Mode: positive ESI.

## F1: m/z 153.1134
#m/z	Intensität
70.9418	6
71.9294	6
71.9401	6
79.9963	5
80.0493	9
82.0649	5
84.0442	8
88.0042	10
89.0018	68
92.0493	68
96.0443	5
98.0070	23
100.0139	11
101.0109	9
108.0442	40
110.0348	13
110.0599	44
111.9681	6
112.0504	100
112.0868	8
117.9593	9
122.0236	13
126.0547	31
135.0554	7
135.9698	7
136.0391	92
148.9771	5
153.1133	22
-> The ion is C7H13N4+. This scan alone may not settle the call. Retention 62 s.

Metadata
Source: Mus musculus
Acquired on: Q Exactive
Data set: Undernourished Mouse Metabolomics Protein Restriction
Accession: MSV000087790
